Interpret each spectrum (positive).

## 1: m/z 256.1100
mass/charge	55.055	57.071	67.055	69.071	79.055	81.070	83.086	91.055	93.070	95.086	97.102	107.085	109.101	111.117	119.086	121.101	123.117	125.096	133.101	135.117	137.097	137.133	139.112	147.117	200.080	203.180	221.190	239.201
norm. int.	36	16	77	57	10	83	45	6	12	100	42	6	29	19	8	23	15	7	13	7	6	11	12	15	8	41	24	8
ann	C4H7+	C4H9+	C5H7+	C5H9+	C6H7+	C6H9+	C6H11+	C7H7+	C7H9+	C7H11+	C7H13+	C8H11+	C8H13+	C8H15+	C9H11+	C9H13+	C9H15+	C8H13O+	C10H13+	C10H15+	C9H13O+	C10H17+	C9H15O+	C11H15+	-	-	-	-
Annotation?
Tentative composition C13H19ClNO2+. This scan alone may not settle the call. Estimated probability 0.65. It comes off at 8.4 min.

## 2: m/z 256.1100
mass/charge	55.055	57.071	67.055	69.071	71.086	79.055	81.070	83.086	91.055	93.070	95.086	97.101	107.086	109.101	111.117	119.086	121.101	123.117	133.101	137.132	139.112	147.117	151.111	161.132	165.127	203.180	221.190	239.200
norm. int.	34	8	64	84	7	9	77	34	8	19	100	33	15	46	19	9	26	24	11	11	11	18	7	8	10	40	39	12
ann	C4H7+	C4H9+	C5H7+	C5H9+	C5H11+	C6H7+	C6H9+	C6H11+	C7H7+	C7H9+	C7H11+	C7H13+	C8H11+	C8H13+	C8H15+	C9H11+	C9H13+	C9H15+	C10H13+	C10H17+	C9H15O+	C11H15+	C10H15O+	C12H17+	C11H17O+	-	-	-
Which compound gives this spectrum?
Tentative composition C13H19ClNO2+. This scan alone may not settle the call. Estimated probability 0.64. It comes off at 8.4 min.

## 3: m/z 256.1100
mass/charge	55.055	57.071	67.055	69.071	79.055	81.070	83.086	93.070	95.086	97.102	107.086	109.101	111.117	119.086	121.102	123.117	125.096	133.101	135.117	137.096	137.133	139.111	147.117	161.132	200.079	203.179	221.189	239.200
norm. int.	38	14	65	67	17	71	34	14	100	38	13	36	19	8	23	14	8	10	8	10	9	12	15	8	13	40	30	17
ann	C4H7+	C4H9+	C5H7+	C5H9+	C6H7+	C6H9+	C6H11+	C7H9+	C7H11+	C7H13+	C8H11+	C8H13+	C8H15+	C9H11+	C9H13+	C9H15+	C8H13O+	C10H13+	C10H15+	C9H13O+	C10H17+	C9H15O+	C11H15+	C12H17+	-	-	-	-
What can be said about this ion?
Tentative composition C13H19ClNO2+. This scan alone may not settle the call. Estimated probability 0.67. It comes off at 8.4 min.

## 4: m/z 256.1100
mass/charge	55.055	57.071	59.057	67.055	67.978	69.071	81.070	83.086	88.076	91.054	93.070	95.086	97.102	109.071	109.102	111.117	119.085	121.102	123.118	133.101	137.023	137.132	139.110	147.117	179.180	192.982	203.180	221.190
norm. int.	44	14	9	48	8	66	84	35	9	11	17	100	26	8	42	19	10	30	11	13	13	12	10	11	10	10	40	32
ann	C4H7+	C4H9+	-	C5H7+	-	C5H9+	C6H9+	C6H11+	C4H10NO+	C7H7+	C7H9+	C7H11+	C7H13+	-	C8H13+	C8H15+	C9H11+	C9H13+	C9H15+	C10H13+	-	C10H17+	-	C11H15+	-	-	-	-
Best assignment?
Tentative composition C13H19ClNO2+. This scan alone may not settle the call. Estimated probability 0.68. It comes off at 8.4 min.

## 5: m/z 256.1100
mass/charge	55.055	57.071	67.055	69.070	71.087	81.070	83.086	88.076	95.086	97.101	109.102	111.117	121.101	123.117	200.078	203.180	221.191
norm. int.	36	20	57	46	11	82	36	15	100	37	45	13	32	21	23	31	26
ann	C4H7+	C4H9+	C5H7+	C5H9+	C5H11+	C6H9+	C6H11+	C4H10NO+	C7H11+	C7H13+	C8H13+	C8H15+	C9H13+	C9H15+	-	-	-
Identity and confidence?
Tentative composition C13H19ClNO2+. This scan alone may not settle the call. Estimated probability 0.69. It comes off at 8.4 min.

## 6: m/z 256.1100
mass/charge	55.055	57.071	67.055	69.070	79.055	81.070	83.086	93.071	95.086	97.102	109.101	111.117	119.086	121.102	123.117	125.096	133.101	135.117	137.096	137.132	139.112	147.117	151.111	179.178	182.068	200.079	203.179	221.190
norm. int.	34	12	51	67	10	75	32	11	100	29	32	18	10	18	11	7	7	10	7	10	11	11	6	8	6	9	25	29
ann	C4H7+	C4H9+	C5H7+	C5H9+	C6H7+	C6H9+	C6H11+	C7H9+	C7H11+	C7H13+	C8H13+	C8H15+	C9H11+	C9H13+	C9H15+	C8H13O+	C10H13+	C10H15+	C9H13O+	C10H17+	C9H15O+	C11H15+	C10H15O+	-	-	-	-	-
Which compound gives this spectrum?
Tentative composition C13H19ClNO2+. This scan alone may not settle the call. Estimated probability 0.69. It comes off at 8.5 min.

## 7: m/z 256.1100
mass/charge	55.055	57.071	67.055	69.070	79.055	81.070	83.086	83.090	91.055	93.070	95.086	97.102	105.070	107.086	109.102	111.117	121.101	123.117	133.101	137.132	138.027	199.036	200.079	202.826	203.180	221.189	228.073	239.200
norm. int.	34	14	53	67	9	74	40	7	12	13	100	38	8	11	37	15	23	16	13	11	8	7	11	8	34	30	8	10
ann	C4H7+	C4H9+	C5H7+	C5H9+	C6H7+	C6H9+	C6H11+	-	C7H7+	C7H9+	C7H11+	C7H13+	C8H9+	C8H11+	C8H13+	C8H15+	C9H13+	C9H15+	C10H13+	C10H17+	-	-	-	-	-	-	-	-
What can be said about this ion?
Tentative composition C13H19ClNO2+. This scan alone may not settle the call. Estimated probability 0.69. It comes off at 8.5 min.

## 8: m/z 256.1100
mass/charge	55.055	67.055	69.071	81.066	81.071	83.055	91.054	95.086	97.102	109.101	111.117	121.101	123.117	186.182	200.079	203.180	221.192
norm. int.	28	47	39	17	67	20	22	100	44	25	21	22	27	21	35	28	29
ann	C4H7+	C5H7+	C5H9+	-	C6H9+	-	C7H7+	C7H11+	C7H13+	C8H13+	C8H15+	C9H13+	C9H15+	-	-	-	-
What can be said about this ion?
Tentative composition C13H19ClNO2+. This scan alone may not settle the call. Estimated probability 0.67. It comes off at 8.5 min.

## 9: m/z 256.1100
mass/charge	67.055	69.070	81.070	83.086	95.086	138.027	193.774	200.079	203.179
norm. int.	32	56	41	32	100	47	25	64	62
ann	C5H7+	C5H9+	C6H9+	C6H11+	C7H11+	-	-	-	-
What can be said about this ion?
Tentative composition C13H19ClNO2+. This scan alone may not settle the call. Estimated probability 0.67. It comes off at 8.5 min.

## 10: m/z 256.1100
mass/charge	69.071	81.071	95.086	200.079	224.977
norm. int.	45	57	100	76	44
ann	C5H9+	C6H9+	C7H11+	-	-
Identity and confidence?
Tentative composition C13H19ClNO2+. Estimated probability 0.67. It comes off at 8.5 min.

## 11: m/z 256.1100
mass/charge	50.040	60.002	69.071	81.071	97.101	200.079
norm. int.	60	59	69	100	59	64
ann	-	-	C5H9+	C6H9+	C7H13+	-
What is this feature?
Tentative composition C13H19ClNO2+. This scan alone may not settle the call. Estimated probability 0.65. It comes off at 8.5 min.

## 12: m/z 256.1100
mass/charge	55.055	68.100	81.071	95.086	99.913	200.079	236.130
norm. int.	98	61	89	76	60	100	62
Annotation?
Tentative composition C13H19ClNO2+. This scan alone may not settle the call. It comes off at 8.5 min.

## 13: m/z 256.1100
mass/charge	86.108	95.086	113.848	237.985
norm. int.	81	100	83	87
ann	-	C7H11+	-	-
Which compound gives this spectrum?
Tentative composition C13H19ClNO2+. This scan alone may not settle the call. Estimated probability 0.61. It comes off at 8.5 min.

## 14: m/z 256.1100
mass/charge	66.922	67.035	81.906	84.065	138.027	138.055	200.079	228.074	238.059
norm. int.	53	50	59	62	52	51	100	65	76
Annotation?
Tentative composition C13H19ClNO2+. This scan alone may not settle the call. It comes off at 8.6 min.

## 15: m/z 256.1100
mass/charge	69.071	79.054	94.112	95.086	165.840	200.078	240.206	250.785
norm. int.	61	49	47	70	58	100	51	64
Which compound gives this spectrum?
Tentative composition C13H19ClNO2+. This scan alone may not settle the call. It comes off at 8.6 min.

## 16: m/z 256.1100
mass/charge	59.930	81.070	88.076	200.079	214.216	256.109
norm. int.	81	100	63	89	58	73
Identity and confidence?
Tentative composition C13H19ClNO2+. This scan alone may not settle the call. It comes off at 8.6 min.

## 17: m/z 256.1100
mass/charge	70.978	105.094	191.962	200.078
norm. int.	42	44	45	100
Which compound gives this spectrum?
Tentative composition C13H19ClNO2+. This scan alone may not settle the call. It comes off at 8.6 min.

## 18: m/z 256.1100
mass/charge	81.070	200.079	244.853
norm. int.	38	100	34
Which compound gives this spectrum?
Tentative composition C13H19ClNO2+. This scan alone may not settle the call. It comes off at 8.6 min.

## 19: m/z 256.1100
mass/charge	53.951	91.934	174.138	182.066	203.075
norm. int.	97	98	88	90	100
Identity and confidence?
Tentative composition C13H19ClNO2+. This scan alone may not settle the call. It comes off at 8.6 min.

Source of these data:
Source given for the study: chemicals
Acquired on: Q Exactive Plus
Sample metadata: method: positive mode, Q Exactive Plus; treatment: carnitine spot, 10 uM; material: skin swab extract; extract: 50% ethanol; setting: one swab
Project: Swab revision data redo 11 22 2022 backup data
